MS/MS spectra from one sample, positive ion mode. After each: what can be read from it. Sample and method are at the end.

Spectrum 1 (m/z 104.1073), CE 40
> 25 %:
104.1073 [C5H14NO+ precursor]
≤ 25 %:
57.0338 [C3H5O+ (C2H9N lost)]; 60.0812 [C3H10N+ (C2H4O lost)]; 86.0602
Interpretation: Composition C5H14NO+; not identified further. Likely class: Organonitrogen compounds. May be an in-source fragment. (p = 1.00) The spectrum may be mixed. tR 120 s.

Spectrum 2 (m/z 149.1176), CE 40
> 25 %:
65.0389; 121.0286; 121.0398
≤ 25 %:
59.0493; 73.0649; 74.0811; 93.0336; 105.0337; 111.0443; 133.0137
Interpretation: Ion formula probably C7H17O3+. The spectrum may be mixed. tR 112 s.

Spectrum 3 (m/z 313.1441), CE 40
> 25 %:
91.0545 [C7H7+]; 149.0238 [C8H5O3+]
≤ 25 %:
57.0703; 105.0448; 193.1343
Interpretation: Likely Benzyl butyl phthalate, CCCCOC(=O)c1ccccc1C(=O)OCc1ccccc1 or a close isomer (C19H20O4, [M+H]+). Likely class: Benzene and substituted derivatives. (p = 0.85). tR 121 s.
Ranked candidates for C19H20O4 [M+H]+: 85% Benzyl butyl phthalate, CCCCOC(=O)c1ccccc1C(=O)OCc1ccccc1; 15% none of these

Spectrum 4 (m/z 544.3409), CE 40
> 25 %:
86.0966 [C5H12N+]; 104.1073 [C5H14NO+]; 125.0002 [C2H6O4P+]; 184.0738 [C5H15NO4P+]; 544.3406 [C28H51NO7P+ precursor]
≤ 25 %:
60.0811 [C3H10N+]; 71.0733; 98.9844; 526.3309 [C28H49NO6P+ (H2O lost)]
Interpretation: A weak lead: LPC 20:4, C28H50NO7P, [M+H]+. (p = 0.62). tR 128 s.

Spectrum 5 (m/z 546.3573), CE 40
> 25 %:
86.0967 [C5H12N+]; 104.1072 [C5H14NO+]; 125.0002 [C2H6O4P+]; 184.0738 [C5H15NO4P+]
≤ 25 %:
60.0811 [C3H10N+]; 87.0998; 105.1106; 185.0775; 488.2854; 529.3502
Interpretation: A weak lead: LPC 20:3, C28H52NO7P, [M+H]+. (p = 0.69). tR 124 s.

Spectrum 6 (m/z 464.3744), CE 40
> 25 %:
71.0858 [C5H11+]; 81.0703 [C6H9+]; 85.1017 [C6H13+]; 95.0857 [C7H11+]; 105.0703 [C8H9+]; 126.0224; 147.1180 [C11H15+]; 149.0236 [C8H5O3+]; 309.7586; 339.2651
Interpretation: Ion formula probably C28H50NO4+. (p = 0.66). tR 128 s.

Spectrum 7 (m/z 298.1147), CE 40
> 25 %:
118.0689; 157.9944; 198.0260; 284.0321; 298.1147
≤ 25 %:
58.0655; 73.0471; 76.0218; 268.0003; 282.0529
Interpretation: Small ions: 58.0655 C3H8N+. No confident formula. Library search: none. tR 126 s.

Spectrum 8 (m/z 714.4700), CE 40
> 25 %:
159.0768 [C6H11N2O3+]; 307.1293 [C15H19N2O5+]; 473.1929 [C24H29N2O8+]
≤ 25 %:
72.0446 [C3H6NO+]; 107.0496 [C7H7O+ hydroxybenzyl]; 141.0662 [C6H9N2O2+]; 149.0600 [C9H9O2+]; 163.1120 [C11H15O+]; 219.1747 [C15H23O+ (*Cc1cc(C(C)(C)C)c(O)c(C(C)(C)C)c1)]; 529.2563 [C28H37N2O8+]
Interpretation: [M+NH4]+ of C40H60N2O8, probably Antioxidant 697, CC(C)(C)c1cc(CCC(=O)OCCNC(=O)C(=O)NCCOC(=O)CCc2cc(C(C)(C)C)c(O)c(C(C)(C)C)c2)cc(C(C)(C)C)c1O. Likely class: Carboxylic acids and derivatives. (p = 0.87). tR 121 s.
Ranked candidates for C40H60N2O8 [M+NH4]+: 87% Antioxidant 697, CC(C)(C)c1cc(CCC(=O)OCCNC(=O)C(=O)NCCOC(=O)CCc2cc(C(C)(C)C)c(O)c(C(C)(C)C)c2)cc(C(C)(C)C)c1O; 13% none of these

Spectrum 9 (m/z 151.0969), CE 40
> 25 %:
89.0599 [C4H9O2+ (C2H6O2 lost)]
≤ 25 %:
73.0653 [C4H9O+ (C2H6O3 lost)]; 81.0701; 93.0702; 95.0859; 105.0704; 107.0859; 109.0653; 109.1015; 123.0811
Interpretation: Tentatively Triethylene glycol, OCCOCCOCCO or a related isomer (C6H14O4, [M+H]+). Likely class: Organooxygen compounds. (p = 0.51). tR 128 s.
Ranked candidates for C6H14O4 [M+H]+: 46% Triethylene glycol, OCCOCCOCCO; 54% none of these

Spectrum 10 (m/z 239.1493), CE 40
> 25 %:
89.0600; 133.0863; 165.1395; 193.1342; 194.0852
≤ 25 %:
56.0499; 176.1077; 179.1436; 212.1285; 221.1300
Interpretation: Small ions: 165.1395 C10H17N2+, 133.0863 C6H13O3+, 89.0600 C4H9O2+, 56.0499 C3H6N+. No confident formula. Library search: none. The spectrum may be mixed. tR 123 s.

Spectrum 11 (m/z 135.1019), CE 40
> 25 %:
73.0650 [C4H9O+ (C2H6O2 lost)]; 87.9291; 99.0379
Interpretation: Ion C6H15O3+, likely [M+H]+ of C6H14O3; structure open. Likely class: Organooxygen compounds. (p = 0.78). tR 128 s.
Ranked candidates for C6H14O3 [M+H]+: 34% 2-(2-Ethoxyethoxy)ethanol, CCOCCOCCO; 4% 1-methoxy-2-(methoxymethoxy)propane, COCOC(C)COC; 62% none of these

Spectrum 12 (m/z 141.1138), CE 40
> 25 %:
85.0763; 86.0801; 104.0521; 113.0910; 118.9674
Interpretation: Ion C6H13N4+, likely [M+H]+ of C6H12N4; structure open. Some main peaks are unassigned, so the spectrum may be mixed. tR 126 s.

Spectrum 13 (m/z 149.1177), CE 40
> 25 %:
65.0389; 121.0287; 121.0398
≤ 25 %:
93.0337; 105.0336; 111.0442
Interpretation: Ion formula probably C7H17O3+. The spectrum may be mixed. tR 122 s.

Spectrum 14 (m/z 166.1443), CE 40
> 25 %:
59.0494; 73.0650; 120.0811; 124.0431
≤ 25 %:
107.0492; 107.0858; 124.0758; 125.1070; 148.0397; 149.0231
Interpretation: Ion C7H20NO3+, likely [M+NH4]+ of C7H16O3; structure open. tR 124 s.

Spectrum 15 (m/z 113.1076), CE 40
> 25 %:
70.0654 [C4H8N+ (C2H5N lost)]; 96.0809 [C6H10N+ (NH3 lost)]; 113.1077 [C6H13N2+ precursor]
≤ 25 %:
74.0596; 74.9647
Interpretation: Ion C6H13N2+, likely [M+H]+ of C6H12N2; structure open. (p = 0.82). tR 128 s.

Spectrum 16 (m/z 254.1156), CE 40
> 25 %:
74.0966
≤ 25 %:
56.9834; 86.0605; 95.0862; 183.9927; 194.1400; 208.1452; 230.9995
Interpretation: Small ions: 74.0966 C4H12N+. Formula candidates: C9H21NO5P+, score 0.47. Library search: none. tR 127 s.

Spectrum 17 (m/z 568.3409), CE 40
> 25 %:
86.0967 [C5H12N+]; 104.1073 [C5H14NO+]; 125.0002; 184.0738; 568.3411 [C28H52NNaO7P+ precursor]
≤ 25 %:
60.0811 [C3H10N+]; 71.0731; 91.0545; 98.9846; 550.3304
Interpretation: Ion formula probably C28H52NNaO7P+. Likely class: Glycerophospholipids. This ion alone may not settle the call. (p = 0.87). tR 116 s.

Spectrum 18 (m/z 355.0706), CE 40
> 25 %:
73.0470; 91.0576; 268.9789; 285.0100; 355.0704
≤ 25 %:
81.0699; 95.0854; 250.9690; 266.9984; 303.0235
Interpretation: Likely siloxane background ion. (p = 0.95). tR 125 s.

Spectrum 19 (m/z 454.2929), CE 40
> 25 %:
72.0446 [C3H6NO+]; 104.1074 [C5H14NO+]; 159.0769 [C6H11N2O3+]; 313.2746 [C19H37O3+]; 325.1403 [C15H21N2O6+]
≤ 25 %:
85.0289 [C4H5O2+]; 86.0966 [C5H12N+]; 184.0741 [C9H12O4+•]; 219.1753 [C15H23O+]; 307.1292
Interpretation: Composition C23H40N3O6+; not identified further. Likely class: Carboxylic acids and derivatives. A better scan would help confirm this. (p = 0.95). tR 116 s.

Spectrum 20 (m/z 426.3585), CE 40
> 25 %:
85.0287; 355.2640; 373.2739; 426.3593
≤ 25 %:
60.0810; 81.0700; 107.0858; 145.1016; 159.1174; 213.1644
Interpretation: Composition C25H48NO4+; not identified further. The spectrum may be mixed. tR 118 s.

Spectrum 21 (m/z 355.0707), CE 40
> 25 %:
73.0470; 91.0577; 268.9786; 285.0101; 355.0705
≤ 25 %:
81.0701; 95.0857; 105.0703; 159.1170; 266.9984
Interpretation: Likely siloxane background ion. (p = 0.95). tR 113 s.

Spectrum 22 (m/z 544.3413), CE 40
> 25 %:
86.0967 [C5H12N+]; 104.1073 [C5H14NO+]; 125.0002 [C2H6O4P+]; 184.0739 [C5H15NO4P+]; 544.3411 [C28H51NO7P+ precursor]
≤ 25 %:
60.0812 [C3H10N+]; 71.0731; 98.9844; 166.0635; 526.3319 [C28H49NO6P+ (H2O lost)]
Interpretation: A weak lead: LPC 20:4, C28H50NO7P, [M+H]+. (p = 0.62). tR 118 s.

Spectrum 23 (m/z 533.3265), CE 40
> 25 %:
126.0220 [C2H8NO3S+]; 185.1331 [C14H17+]; 462.2684 [C26H40NO4S+ (H9NO3 lost)]; 480.2799 [C26H42NO5S+ (2 H2O + NH3 lost)]; 498.2862
≤ 25 %:
59.0892; 152.1849; 157.8354; 300.9933
Interpretation: Ion C26H49N2O7S+, likely [M+NH4]+ of C26H45NO7S; structure open. Likely class: Steroids and steroid derivatives. (p = 0.97). tR 125 s.
Ranked candidates for C26H45NO7S [M+NH4]+: 6% CC(CCC(=O)NCCS(=O)(=O)O)C1CCC2(O)C3C(O)CC4CC(O)CCC4(C)C3CCC12C; 5% taurohyocholic acid, CC(CCC(=O)NCCS(=O)(=O)O)C1CCC2C3C(O)C(O)C4CC(O)CCC4(C)C3CCC12C; 4% CC(CCC(=O)NCCS(=O)(=O)O)C1CCC2C3(O)CCC4CC(O)CCC4(C)C3CC(O)C12C; 85% none of these

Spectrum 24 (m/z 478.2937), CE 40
> 25 %:
86.0967 [C5H12N+]; 125.0000 [C2H6O4P+]; 163.0157 [C5H8O4P+]; 337.2746 [C21H37O3+]
≤ 25 %:
57.0704 [C4H9+]; 67.0544 [C5H7+]; 71.0732; 81.0699 [C6H9+]; 98.9845 [H4O4P+]; 184.0741 [C5H15NO4P+]
Interpretation: Ion formula probably C23H45NO7P+. Likely class: Glycerophospholipids. (p = 0.77). tR 127 s.

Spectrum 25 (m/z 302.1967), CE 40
> 25 %:
102.0917 [C5H12NO+]; 302.1966 [C15H28NO5+ precursor]
≤ 25 %:
81.0702 [C6H9+]; 84.0812 [C5H10N+]; 85.0650 [C5H9O+]; 123.1172 [C9H15+]; 128.1079 [C7H14NO+]; 145.0498 [C6H9O4+]; 162.0766 [C6H12NO4+]; 202.1081 [C9H16NO4+]
Interpretation: Tentatively CC1(C)CC(OC(=O)CCC(=O)O)CC(C)(C)N1CCO or a related isomer (C15H27NO5, [M+H]+). (p = 0.51). tR 129 s.
Ranked candidates for C15H27NO5 [M+H]+: 30% CC1(C)CC(O)CC(C)(C)N1CCOC(=O)CCC(=O)O; 30% CC1(C)CC(OC(=O)CCC(=O)O)CC(C)(C)N1CCO; 40% none of these

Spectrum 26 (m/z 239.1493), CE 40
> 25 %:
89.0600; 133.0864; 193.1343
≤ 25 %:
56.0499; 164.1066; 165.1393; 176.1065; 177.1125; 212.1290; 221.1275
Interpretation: Small ions: 165.1393 C10H17N2+, 133.0864 C6H13O3+, 89.0600 C4H9O2+, 56.0499 C3H6N+. No confident formula. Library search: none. tR 113 s.

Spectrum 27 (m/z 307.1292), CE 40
> 25 %:
72.0446 [C3H6NO+]; 107.0495 [C7H7O+]; 141.0662 [C6H9N2O2+]; 159.0769 [C6H11N2O3+]
≤ 25 %:
87.0443 [C4H7O2+]; 193.0868; 307.1295 [C15H19N2O5+ precursor]
Interpretation: Ion formula probably C15H19N2O5+. This ion alone may not settle the call. (p = 0.81). tR 126 s.

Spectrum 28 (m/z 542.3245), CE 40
> 25 %:
86.0967 [C5H12N+]; 104.1073 [C5H14NO+]; 184.0738 [C5H15NO4P+]; 483.2489; 542.3241 [C28H49NO7P+ precursor]
≤ 25 %:
60.0811 [C3H10N+]; 71.0731; 125.0002 [C2H6O4P+]; 146.9820; 524.3138 [C28H47NO6P+ (H2O lost)]
Interpretation: Probably LPC 20:5, C28H48NO7P, as [M+H]+. (p = 0.79). tR 121 s.

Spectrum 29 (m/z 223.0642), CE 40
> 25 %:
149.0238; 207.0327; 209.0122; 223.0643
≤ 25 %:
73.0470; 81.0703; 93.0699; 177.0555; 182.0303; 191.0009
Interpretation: Likely metal adduct ion. (p = 0.55). tR 123 s.

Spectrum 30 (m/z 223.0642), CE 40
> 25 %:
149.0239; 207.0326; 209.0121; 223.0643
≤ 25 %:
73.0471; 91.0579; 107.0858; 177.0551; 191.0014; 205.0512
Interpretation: Likely metal adduct ion. (p = 0.55). tR 113 s.

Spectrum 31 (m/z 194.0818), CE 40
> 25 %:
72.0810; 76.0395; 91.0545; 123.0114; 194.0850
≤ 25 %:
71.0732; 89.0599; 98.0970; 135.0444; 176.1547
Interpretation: Formula candidates: C10H12NO3+, score 0.78. If right, neutral C10H11NO3, [M+H]+. If C10H12NO3+: fragments: 135.0444 C8H7O2+, 91.0545 C7H7+, 89.0599 C4H9O2+, 76.0395 C2H6NO2+. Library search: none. The spectrum may be mixed. tR 115 s.

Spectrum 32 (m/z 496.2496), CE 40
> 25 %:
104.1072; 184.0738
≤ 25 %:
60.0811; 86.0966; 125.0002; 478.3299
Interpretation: Small ions: 104.1072 C5H14NO+, 86.0966 C5H12N+, 60.0811 C3H10N+. No confident formula. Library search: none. The spectrum may be mixed. tR 112 s.

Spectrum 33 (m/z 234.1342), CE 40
> 25 %:
111.0443 [C6H7O2+]; 155.0706 [C8H11O3+ (C2H9NO2 lost)]; 173.0813 [C8H13O4+ (C2H7NO lost)]; 217.1075 [C10H17O5+ (NH3 lost)]
≤ 25 %:
55.0545 [C4H7+]; 83.0497 [C5H7O+]; 97.0650 [C6H9O+]; 101.0598 [C5H9O2+]; 144.9939; 229.0016
Interpretation: Likely Lactone G (AA-DEG), O=C1CCCCC(=O)OCCOCCO1 or a close isomer (C10H16O5, [M+NH4]+). (p = 0.82). tR 114 s.
Ranked candidates for C10H16O5 [M+NH4]+: 42% Lactone G (AA-DEG), O=C1CCCCC(=O)OCCOCCO1; 58% none of these

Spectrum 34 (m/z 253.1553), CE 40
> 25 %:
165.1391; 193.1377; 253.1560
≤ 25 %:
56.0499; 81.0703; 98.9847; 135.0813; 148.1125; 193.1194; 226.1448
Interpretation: Precursor loses HCN to 226.1448. Small ions: 165.1391 C10H17N2+, 148.1125 C10H14N+, 135.0813 C9H11O+, 81.0703 C6H9+, 56.0499 C3H6N+. No confident formula. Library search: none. tR 126 s.

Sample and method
Instrument: Thermo Q Exactive HF-X Orbitrap
Study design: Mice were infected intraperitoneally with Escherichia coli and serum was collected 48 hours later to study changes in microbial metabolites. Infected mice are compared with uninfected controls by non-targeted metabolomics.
Sample: run type: pooled QC; method: positive ion data-dependent MS/MS; chromatography: HILIC; SeQuant ZIC- pHILIC (150 x 2.1mm,5um); material: Blood (serum)
Title: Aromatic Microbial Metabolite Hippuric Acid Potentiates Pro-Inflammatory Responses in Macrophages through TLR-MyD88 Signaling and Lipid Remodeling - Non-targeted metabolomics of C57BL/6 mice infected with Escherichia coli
